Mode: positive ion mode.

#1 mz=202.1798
90.0550 25 C3H8NO2+
142.1590 43 C9H20N+ (C2H4O2 lost)
202.1800 100 C11H24NO2+ (precursor)
Call: C11H24NO2+; most likely C11H23NO2 as [M+H]+. No structure assigned. Class: Carboxylic acids and derivatives. Confidence 0.97. Retention 320 s.

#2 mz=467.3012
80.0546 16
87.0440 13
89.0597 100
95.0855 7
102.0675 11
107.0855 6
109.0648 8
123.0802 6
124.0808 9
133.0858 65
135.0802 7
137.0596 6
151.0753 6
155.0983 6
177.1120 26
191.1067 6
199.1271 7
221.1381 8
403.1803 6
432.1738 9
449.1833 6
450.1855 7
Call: By mass alone: 151.0753 C9H11O2+, 137.0596 C8H9O2+, 135.0802 C9H11O+, 133.0858 C6H13O3+, 123.0802 C8H11O+, 109.0648 C7H9O+, 107.0855 C8H11+, 95.0855 C7H11+, 89.0597 C4H9O2+, 87.0440 C4H7O2+. Possible markers: 133.0858 (polyethylene glycol unit), 89.0597 (polyethylene glycol unit). Ranked ion formulas (unconfirmed): C26H43O7+ (score 0.14, explains 68%). Retention 325 s.

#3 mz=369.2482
87.0804 15 C5H11O+
89.0597 100
93.0698 6 C7H9+
95.0491 6 C6H7O+
107.0856 7 C8H11+
109.0649 6 C7H9O+
112.1120 17 C7H14N+
119.0852 6 C9H11+
121.0395 9 C6H5N2O+
123.0803 8 C8H11O+
131.1065 19 C7H15O2+
133.0858 32
135.0805 6 C9H11O+
149.0962 6 C10H13O+
245.1169 6
305.1390 7
323.1491 5
333.1322 6
334.1355 5
351.1357 10
351.1861 6
352.1432 7
Call: Best ion formula, uncertain: C18H33N4O4+. A better scan would help confirm this. Confidence 0.63. Retention 324 s.

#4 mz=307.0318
219.9996 4 C9H6N3S2+ (C3H5NO2 lost)
235.9945 18 C9H6N3OS2+ (C3H5NO lost)
247.9945 61 C10H6N3OS2+ (C2H5NO lost)
265.0210 100 C10H9N4OS2+ (C2H2O lost)
307.0314 14 C12H11N4O2S2+ (precursor)
Call: Best ion formula, uncertain: C12H11N4O2S2+. Confidence 0.54. Retention 326 s.

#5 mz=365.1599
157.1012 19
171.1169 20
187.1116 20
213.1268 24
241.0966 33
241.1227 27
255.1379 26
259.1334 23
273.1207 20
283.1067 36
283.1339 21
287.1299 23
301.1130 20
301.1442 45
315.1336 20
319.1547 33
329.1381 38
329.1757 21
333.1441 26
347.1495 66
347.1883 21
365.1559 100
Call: Neutral losses: H2O to 347.1495, 2 H2O to 329.1381, CH2O2 to 319.1547, CH2O2 + H2O to 301.1442. By mass alone: 171.1169 C13H15+, 157.1012 C12H13+. Ranked ion formulas (unconfirmed): C16H27N2NaO4P+ (score 0.43, explains 78%). Retention 321 s.

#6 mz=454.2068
83.0493 20 C5H7O+
111.0440 42 C6H7O2+
129.0546 20 C6H9O3+
155.0702 88 C8H11O3+
173.0809 90 C8H13O4+
185.0804 16 C9H13O4+
217.1067 100 C10H17O5+
229.1053 30
247.1173 73 C11H19O6+
313.1430 14 C19H21O4+
327.1592 15 C20H23O4+
345.1599 22
355.1541 22 C21H23O5+ (CH9NO4 lost)
357.1565 22 C20H23NO5+•
373.1645 35 C21H25O6+ (CH7NO3 lost)
391.1370 15
391.1803 26
401.1560 32
419.1307 19
419.1794 52
437.1370 14
437.1876 31
Call: Best ion formula, uncertain: C22H32NO9+. Confidence 0.87. Retention 322 s.

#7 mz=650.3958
87.0441 100 C4H7O2+
89.0597 28 C4H9O2+
131.0700 5 C6H11O3+
133.0858 20 C6H13O3+
177.1123 5 C8H17O4+
219.1218 4
Call: Likely CC(=O)OCCOCCOCCOCCOCCOCCOCCOCCOCCOCCOCCOCCOCCO (C28H56O15, [M+NH4]+). Confidence 0.75. Retention 325 s.
Ranked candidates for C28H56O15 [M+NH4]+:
- CC(=O)OCCOCCOCCOCCOCCOCCOCCOCCOCCOCCOCCOCCOCCO (75%)
- none of these (25%)

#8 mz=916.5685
87.0441 22 C4H7O2+
89.0597 100 C4H9O2+ (*CCOCCO)
117.0904 3
131.0701 4 C6H11O3+
133.0858 61 C6H13O3+ (*CCOCCOCCO)
175.0966 4
177.1118 15 C8H17O4+ (*CCOCCOCCOCCO)
Call: Likely OCCOCCOCCOCCOCCOCCOCCOCCOCCOCCOCCOCCOCCOCCOCCOCCOCCOCCOCCOCCO (C40H82O21, [M+NH4]+). Class: Organooxygen compounds. Confidence 0.77. Retention 325 s.
Ranked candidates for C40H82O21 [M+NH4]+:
- OCCOCCOCCOCCOCCOCCOCCOCCOCCOCCOCCOCCOCCOCCOCCOCCOCCOCCOCCOCCO (77%)
- none of these (23%)

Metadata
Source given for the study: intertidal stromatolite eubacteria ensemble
MS platform: Q Exactive
Preparation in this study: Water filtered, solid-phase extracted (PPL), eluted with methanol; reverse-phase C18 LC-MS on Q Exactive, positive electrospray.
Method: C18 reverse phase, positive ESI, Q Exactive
Setting: stromatolite barrage pool
Extract: methanol (100%)
Material: pool water (dissolved organic matter)
Site: S2
Project: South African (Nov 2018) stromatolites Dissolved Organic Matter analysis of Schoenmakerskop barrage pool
